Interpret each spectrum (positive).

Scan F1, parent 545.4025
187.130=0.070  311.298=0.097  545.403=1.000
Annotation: Likely CCCCCCCCCCCCCCOCCOCCOCCOCCOCCOCCOCCO or a close isomer (C28H58O8, [M+Na]+). This scan alone may not settle the call. It comes off at 582 s.
Possible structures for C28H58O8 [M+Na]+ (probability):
- 0.72 CCCCCCCCCCCCCCOCCOCCOCCOCCOCCOCCOCCO
- 0.28 none of these
Peak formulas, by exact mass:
- 545.403 = precursor
- 311.298 = C20H39O2+

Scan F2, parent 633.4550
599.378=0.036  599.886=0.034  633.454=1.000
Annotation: Best ion formula, uncertain: C32H66NaO10+. Another ion of the same compound would help confirm this. It comes off at 584 s.

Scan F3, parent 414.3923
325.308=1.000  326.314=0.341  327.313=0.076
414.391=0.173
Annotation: Ion C25H52NO3+, likely [M]+ of C25H52NO3; structure open. It comes off at 576 s.
Possible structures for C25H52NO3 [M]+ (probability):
- 0.11 CCCCCCCCCCCCCCCCCC(=O)OCCC[N+](C)(C)CCO (in silico)
- 0.89 none of these
Peak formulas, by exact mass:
- 414.391 = precursor
- 325.308 = C21H41O2+ (loss of C4H11NO)

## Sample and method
Organism listed for the study: Homo sapiens
MS platform: maXis
Material: child mattress dust
Health: asthma
Title: Mattress Dust
Tags: asthma
